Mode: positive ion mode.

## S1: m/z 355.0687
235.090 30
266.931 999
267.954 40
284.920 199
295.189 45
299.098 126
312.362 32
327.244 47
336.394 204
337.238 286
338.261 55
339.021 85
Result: Reads as siloxane background ion. A better scan would help confirm this. Estimated probability 0.93. Elutes at 491 s.

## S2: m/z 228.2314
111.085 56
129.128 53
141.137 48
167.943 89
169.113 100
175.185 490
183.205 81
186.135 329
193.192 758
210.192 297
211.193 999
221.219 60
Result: Ion formula probably C14H30NO+. Elutes at 467 s.

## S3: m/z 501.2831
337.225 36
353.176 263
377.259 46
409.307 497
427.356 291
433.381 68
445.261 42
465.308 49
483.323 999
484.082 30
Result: Ion formula probably C29H41O7+. A better scan would help confirm this. Some main peaks are unassigned, so the spectrum may be mixed. Elutes at 438 s.

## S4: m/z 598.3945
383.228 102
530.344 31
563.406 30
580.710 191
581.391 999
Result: Ion formula C32H56NO9+; adduct and structure open. Class: Macrolides and analogues. A better scan would help confirm this. Estimated probability 0.96. Elutes at 446 s.
Peaks:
  383.228: C17H35O9+
  581.391: C32H55NO8+•

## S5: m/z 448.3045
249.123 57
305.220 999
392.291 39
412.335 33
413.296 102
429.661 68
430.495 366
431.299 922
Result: Ion formula C26H42NO5+; adduct and structure open. A better scan would help confirm this. Some main peaks are unassigned, so the spectrum may be mixed. Elutes at 441 s.

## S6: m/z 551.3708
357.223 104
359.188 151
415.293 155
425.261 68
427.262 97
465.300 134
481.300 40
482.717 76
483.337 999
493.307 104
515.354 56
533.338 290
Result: Ion formula probably C35H51O5+. A better scan would help confirm this. Some main peaks are unassigned, so the spectrum may be mixed. Elutes at 463 s.

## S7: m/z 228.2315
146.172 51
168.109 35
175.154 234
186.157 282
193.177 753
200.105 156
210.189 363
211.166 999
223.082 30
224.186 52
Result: Ion formula probably C14H30NO+. A better scan would help confirm this. Some main peaks are unassigned, so the spectrum may be mixed. Elutes at 442 s.

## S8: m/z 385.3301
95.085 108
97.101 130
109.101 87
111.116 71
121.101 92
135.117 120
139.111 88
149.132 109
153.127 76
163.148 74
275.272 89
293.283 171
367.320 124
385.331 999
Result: A weak lead: MG 20:1, C23H44O4, [M+H]+. Estimated probability 0.59. Elutes at 454 s.
Peaks:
  95.085: C7H11+
  97.101: C7H13+
  109.101: C8H13+
  111.116: C8H15+
  121.101: C9H13+
  135.117: C10H15+
  139.111: C9H15O+
  149.132: C11H17+
  153.127: C10H17O+
  163.148: C12H19+
  275.272: C20H35+
  293.283: C20H37O+ (loss of C3H8O3)
  367.320: C23H43O3+ (loss of H2O)
  385.331: C23H45O4+ precursor

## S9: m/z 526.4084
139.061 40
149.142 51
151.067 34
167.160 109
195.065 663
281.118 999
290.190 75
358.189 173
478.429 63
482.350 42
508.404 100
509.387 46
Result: Ion formula C30H56NO6+; adduct and structure open. A better scan would help confirm this. Elutes at 465 s.

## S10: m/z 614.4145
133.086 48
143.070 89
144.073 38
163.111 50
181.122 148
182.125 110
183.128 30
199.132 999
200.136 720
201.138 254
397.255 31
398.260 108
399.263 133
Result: Ion formula probably C33H58NO9+. What was isolated is the M+2 isotope of that ion. Elutes at 478 s.

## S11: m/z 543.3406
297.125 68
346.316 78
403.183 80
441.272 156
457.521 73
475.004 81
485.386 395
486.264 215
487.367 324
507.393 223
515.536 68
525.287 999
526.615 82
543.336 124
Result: Ion formula probably C31H47N2O6+. A better scan would help confirm this. Some main peaks are unassigned, so the spectrum may be mixed. Elutes at 459 s.

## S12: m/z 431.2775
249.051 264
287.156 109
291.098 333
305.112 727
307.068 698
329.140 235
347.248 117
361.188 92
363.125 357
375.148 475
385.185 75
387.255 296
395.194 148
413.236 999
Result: Ion formula C26H39O5+; adduct and structure open. A better scan would help confirm this. Some main peaks are unassigned, so the spectrum may be mixed. Elutes at 446 s.

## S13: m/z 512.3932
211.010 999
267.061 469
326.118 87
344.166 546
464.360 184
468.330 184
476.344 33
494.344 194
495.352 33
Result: Ion formula probably C29H54NO6+. A better scan would help confirm this. Elutes at 480 s.

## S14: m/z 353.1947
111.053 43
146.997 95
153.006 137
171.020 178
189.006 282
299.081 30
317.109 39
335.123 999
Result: Ion formula C19H29O6+; adduct and structure open. A better scan would help confirm this. Some main peaks are unassigned, so the spectrum may be mixed. Elutes at 438 s.

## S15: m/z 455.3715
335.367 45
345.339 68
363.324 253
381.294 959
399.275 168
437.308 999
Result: Ion formula probably C27H51O5+. A better scan would help confirm this. Some main peaks are unassigned, so the spectrum may be mixed. Elutes at 492 s.

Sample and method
Source given for the study: soil microbial community
Acquired on: LTQ Orbitrap Velos Pro
Material: arid grassland soil
Time: 20 min after wet-up
Method: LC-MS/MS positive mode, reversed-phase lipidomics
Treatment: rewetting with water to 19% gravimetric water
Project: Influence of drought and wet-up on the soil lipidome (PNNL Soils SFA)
Tags: soil lipidomics, drought, wet-up
